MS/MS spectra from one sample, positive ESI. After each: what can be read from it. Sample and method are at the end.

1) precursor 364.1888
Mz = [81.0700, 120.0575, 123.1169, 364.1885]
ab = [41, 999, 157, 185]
ann = ["C6H9+", "C5H11ClN+", "C9H15+", "C17H31ClNO5+ (precursor)"]
ID: Ion C17H31ClNO5+, likely [M+H]+ of C17H30ClNO5; structure open. Confidence 0.77. It comes off at 145 s.
Candidates for C17H30ClNO5 [M+H]+, with the chance of each: CC1(C)CC(OC(=O)CCC(=O)OCCO)CC(C)(C)N1CCCl (in silico) 0.18 | none of these 0.82

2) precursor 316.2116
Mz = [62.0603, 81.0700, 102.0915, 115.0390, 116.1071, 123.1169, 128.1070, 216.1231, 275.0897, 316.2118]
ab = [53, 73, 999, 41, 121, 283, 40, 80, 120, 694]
ann = ["C2H8NO+", "C6H9+", "C5H12NO+", "C5H7O3+", "C6H14NO+", "C9H15+", "C7H14NO+", "C10H18NO4+", "", "C16H30NO5+ (precursor)"]
ID: [M+H]+ of C16H29NO5; a weak lead is COC(=O)CCC(=O)OCCN1C(C)(C)CC(O)CC1(C)C or something close to it. Likely class: Fatty Acyls. Confidence 0.52. It comes off at 145 s.
Candidates for C16H29NO5 [M+H]+, with the chance of each: COC(=O)CCC(=O)OCCN1C(C)(C)CC(O)CC1(C)C 0.21 | C=C(CC(=O)OC)OOCCN1C(C)(C)CC(O)CC1(C)C 0.06 | COC(=O)CCC(=O)OCCN1C(C)(C)CCC(O)C1(C)C 0.05 | COC(=O)CCC(=O)OC1CC(C)(C)N(CCO)C(C)(C)C1 (in silico) 0.03 | none of these 0.65

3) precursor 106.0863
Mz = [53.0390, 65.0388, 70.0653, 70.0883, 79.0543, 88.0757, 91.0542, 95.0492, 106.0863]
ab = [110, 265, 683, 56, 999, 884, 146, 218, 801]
ann = ["C4H5+", "", "C4H8N+", "", "", "C4H10NO+", "", "", "C4H12NO2+ (precursor)"]
ID: The ion is C4H12NO2+. Likely class: Organonitrogen compounds. Confidence 1.00. It comes off at 147 s.

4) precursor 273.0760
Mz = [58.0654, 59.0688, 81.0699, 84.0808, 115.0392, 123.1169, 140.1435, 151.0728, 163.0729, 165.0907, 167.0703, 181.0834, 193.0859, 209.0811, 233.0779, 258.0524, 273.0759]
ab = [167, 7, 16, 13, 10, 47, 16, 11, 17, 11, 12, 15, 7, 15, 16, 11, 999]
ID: Ion formula probably C15H13O5+. It comes off at 149 s.

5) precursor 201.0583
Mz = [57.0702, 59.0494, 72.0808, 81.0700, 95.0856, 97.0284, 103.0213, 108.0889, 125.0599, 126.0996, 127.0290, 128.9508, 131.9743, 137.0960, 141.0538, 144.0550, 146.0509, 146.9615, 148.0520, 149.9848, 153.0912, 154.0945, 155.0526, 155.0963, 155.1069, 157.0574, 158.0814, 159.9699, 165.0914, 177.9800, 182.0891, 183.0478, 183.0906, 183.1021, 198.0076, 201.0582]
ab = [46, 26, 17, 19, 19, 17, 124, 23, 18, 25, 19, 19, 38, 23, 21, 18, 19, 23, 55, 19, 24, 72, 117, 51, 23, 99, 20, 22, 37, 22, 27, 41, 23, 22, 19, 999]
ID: Neutral losses: H2O to 183.0478, CH2O2 to 155.0526. By mass alone: 137.0960 C9H13O+, 125.0599 C7H9O2+, 97.0284 C5H5O2+, 95.0856 C7H11+, 81.0700 C6H9+, 59.0494 C3H7O+, 57.0702 C4H9+. It comes off at 149 s.

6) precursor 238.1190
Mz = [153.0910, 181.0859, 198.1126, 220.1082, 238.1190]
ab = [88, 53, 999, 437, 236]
ann = ["C9H13O2+", "C10H13O3+", "C10H16NO3+", "C11H14N3O2+", "C11H16N3O3+ (precursor)"]
ID: Ion formula probably C11H16N3O3+. A better scan would help confirm this. Confidence 0.72. It comes off at 149 s.

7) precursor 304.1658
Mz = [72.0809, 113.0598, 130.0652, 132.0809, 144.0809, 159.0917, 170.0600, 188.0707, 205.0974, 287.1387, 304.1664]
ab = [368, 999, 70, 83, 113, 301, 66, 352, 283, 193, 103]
ann = ["C4H10N+", "C6H9O2+", "C9H8N+", "C9H10N+", "C10H10N+", "C10H11N2+", "C11H8NO+", "C11H10NO2+", "C11H13N2O2+", "C16H19N2O3+", "C16H22N3O3+ (precursor)"]
ID: Likely Val-trp, CC(C)C(N)C(=O)NC(Cc1c[nH]c2ccccc12)C(=O)O or a close isomer (C16H21N3O3, [M+H]+). Confidence 0.79. It comes off at 149 s.
Candidates for C16H21N3O3 [M+H]+, with the chance of each: Val-trp, CC(C)C(N)C(=O)NC(Cc1c[nH]c2ccccc12)C(=O)O 0.79 | 2-(2-aminopentanoylamino)-3-(1H-indol-3-yl)propanoic acid, CCCC(N)C(=O)NC(Cc1c[nH]c2ccccc12)C(=O)O 0.04 | none of these 0.17

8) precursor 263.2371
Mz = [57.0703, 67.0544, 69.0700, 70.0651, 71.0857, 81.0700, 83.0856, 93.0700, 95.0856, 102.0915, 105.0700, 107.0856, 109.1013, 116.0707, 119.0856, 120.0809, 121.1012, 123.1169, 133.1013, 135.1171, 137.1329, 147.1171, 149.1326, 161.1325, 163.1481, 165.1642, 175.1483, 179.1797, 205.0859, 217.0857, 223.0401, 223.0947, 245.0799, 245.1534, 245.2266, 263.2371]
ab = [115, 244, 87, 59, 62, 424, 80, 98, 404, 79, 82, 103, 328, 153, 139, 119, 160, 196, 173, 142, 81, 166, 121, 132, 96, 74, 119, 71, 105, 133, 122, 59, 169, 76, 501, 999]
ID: Neutral losses: H2O to 245.2266. By mass alone: 165.1642 C12H21+, 163.1481 C12H19+, 161.1325 C12H17+, 149.1326 C11H17+, 147.1171 C11H15+, 137.1329 C10H17+, 135.1171 C10H15+, 133.1013 C10H13+, 123.1169 C9H15+, 121.1012 C9H13+, 119.0856 C9H11+, 109.1013 C8H13+, 107.0856 C8H11+, 105.0700 C8H9+, 95.0856 C7H11+, 93.0700 C7H9+, 83.0856 C6H11+, 81.0700 C6H9+, 71.0857 C5H11+, 69.0700 C5H9+, 67.0544 C5H7+, 57.0703 C4H9+. It comes off at 150 s.

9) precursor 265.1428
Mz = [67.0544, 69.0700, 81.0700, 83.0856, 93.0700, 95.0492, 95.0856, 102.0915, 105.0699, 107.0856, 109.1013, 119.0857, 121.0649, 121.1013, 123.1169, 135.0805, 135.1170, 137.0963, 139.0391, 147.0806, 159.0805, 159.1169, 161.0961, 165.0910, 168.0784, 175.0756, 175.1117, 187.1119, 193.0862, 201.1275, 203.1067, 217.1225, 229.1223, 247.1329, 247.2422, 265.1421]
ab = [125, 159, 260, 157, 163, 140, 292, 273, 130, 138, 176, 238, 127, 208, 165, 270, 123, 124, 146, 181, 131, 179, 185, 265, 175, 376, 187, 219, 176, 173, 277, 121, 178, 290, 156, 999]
ann = ["C5H7+", "C5H9+", "C6H9+", "C6H11+", "C7H9+", "C6H7O+", "C7H11+", "", "C8H9+", "C8H11+", "C8H13+", "C9H11+", "C8H9O+", "C9H13+", "C9H15+", "C9H11O+", "C10H15+", "C9H13O+", "C7H7O3+", "C10H11O+", "C11H11O+", "C12H15+", "C11H13O+", "C10H13O2+", "C9H12O3+•", "C11H11O2+", "C12H15O+", "C13H15O+", "C11H13O3+", "C14H17O+", "C13H15O2+", "C14H17O2+", "C15H17O2+", "C15H19O3+", "", "C15H21O4+ (precursor)"]
ID: Ion C15H21O4+, likely [M+H]+ of C15H20O4; structure open. Confidence 0.88. It comes off at 154 s.

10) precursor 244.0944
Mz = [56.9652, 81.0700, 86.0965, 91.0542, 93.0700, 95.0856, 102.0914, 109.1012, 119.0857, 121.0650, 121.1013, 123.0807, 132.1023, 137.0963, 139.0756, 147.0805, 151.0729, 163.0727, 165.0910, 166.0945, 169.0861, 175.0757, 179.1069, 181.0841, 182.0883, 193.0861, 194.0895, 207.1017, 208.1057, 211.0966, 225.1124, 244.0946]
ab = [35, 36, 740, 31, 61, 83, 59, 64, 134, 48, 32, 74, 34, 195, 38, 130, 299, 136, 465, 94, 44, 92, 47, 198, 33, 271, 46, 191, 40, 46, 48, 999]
ann = ["", "C6H9+", "C5H12N+", "C7H7+", "C7H9+", "C7H11+", "C5H12NO+", "C8H13+", "C9H11+", "C8H9O+", "C9H13+", "C8H11O+", "", "C9H13O+", "C8H11O2+", "C10H11O+", "C7H12NaO2+", "C8H12NaO2+", "C10H13O2+", "", "C9H13O3+", "C11H11O2+", "C11H15O2+", "", "", "C11H13O3+", "", "C12H15O3+", "", "", "", "C12H15NNaO3+ (precursor)"]
ID: Ion formula probably C12H15NNaO3+. Confidence 0.63. It comes off at 156 s.

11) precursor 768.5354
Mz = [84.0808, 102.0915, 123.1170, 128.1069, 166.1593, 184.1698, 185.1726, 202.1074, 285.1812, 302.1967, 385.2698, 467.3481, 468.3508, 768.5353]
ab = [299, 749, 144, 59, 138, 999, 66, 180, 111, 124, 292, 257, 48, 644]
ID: By mass alone: 166.1593 C11H20N+, 128.1069 C7H14NO+, 123.1170 C9H15+, 102.0915 C5H12NO+, 84.0808 C5H10N+. It comes off at 156 s.

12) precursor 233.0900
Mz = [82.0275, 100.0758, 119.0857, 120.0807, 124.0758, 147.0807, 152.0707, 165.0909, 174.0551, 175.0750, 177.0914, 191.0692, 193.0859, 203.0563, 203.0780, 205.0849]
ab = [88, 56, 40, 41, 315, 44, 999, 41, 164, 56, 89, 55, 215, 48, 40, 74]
ann = ["", "C5H10NO+", "C9H11+", "C8H10N+", "C7H10NO+", "C10H11O+", "C8H10NO2+", "C10H13O2+", "C10H8NO2+", "", "", "", "", "", "", ""]
ID: Ion formula probably C10H14N2NaO3+. This ion alone may not settle the call. Confidence 0.87. It comes off at 156 s.

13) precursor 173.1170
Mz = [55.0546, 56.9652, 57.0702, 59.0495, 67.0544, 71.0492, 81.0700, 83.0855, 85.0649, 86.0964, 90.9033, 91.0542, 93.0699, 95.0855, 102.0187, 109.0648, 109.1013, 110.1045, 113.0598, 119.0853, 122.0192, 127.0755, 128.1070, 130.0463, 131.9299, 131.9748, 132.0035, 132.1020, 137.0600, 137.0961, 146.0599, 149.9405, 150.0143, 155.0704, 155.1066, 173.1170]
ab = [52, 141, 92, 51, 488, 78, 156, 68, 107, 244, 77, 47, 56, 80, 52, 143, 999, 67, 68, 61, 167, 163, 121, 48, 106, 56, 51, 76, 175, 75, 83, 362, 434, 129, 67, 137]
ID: Neutral losses: C2H6O to 127.0755, CH2O2 + H2O to 109.1013. By mass alone: 155.1066 C9H15O2+, 132.1020 C6H14NO2+, 128.1070 C7H14NO+, 127.0755 C7H11O2+, 113.0598 C6H9O2+, 109.1013 C8H13+, 95.0855 C7H11+, 85.0649 C5H9O+, 83.0855 C6H11+, 81.0700 C6H9+, 71.0492 C4H7O+, 67.0544 C5H7+, 59.0495 C3H7O+, 57.0702 C4H9+, 55.0546 C4H7+. It comes off at 157 s.

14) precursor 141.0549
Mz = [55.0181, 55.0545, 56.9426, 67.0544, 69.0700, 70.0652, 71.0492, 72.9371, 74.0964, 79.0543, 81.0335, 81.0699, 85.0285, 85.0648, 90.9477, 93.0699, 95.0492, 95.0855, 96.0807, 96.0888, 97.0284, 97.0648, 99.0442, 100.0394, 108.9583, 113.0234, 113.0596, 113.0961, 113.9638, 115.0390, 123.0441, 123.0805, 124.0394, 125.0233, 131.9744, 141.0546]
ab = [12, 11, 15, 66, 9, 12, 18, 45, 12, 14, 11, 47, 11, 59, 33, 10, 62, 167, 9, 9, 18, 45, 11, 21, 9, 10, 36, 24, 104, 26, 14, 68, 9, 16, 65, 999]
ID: Ion formula probably C7H9O3+. It comes off at 157 s.

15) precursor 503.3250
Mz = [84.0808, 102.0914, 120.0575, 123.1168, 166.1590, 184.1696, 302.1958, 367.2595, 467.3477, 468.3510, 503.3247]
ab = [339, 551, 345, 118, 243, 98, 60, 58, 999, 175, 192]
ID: Neutral losses: HCl to 467.3477. By mass alone: 166.1590 C11H20N+, 123.1168 C9H15+, 102.0914 C5H12NO+, 84.0808 C5H10N+. It comes off at 158 s.

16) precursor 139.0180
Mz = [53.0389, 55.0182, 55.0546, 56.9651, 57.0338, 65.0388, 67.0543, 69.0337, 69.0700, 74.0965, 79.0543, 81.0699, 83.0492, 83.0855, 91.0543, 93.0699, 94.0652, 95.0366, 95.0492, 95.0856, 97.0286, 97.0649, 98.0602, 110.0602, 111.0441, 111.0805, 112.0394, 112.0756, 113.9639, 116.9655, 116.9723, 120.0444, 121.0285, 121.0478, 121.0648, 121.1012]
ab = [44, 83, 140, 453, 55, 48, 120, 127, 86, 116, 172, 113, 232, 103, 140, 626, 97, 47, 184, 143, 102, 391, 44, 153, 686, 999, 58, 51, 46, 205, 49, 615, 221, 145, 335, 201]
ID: Unassigned. It comes off at 160 s.

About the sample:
Species named by the depositors: Alternaria
Instrument: Q Exactive
Material: fungal culture extract
Extract: ethyl acetate
Time: 3 weeks
Method: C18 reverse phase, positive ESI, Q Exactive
Project: Chemical and Genetic Fungal Diversity
Tags: LCMS, ALTERNARIA
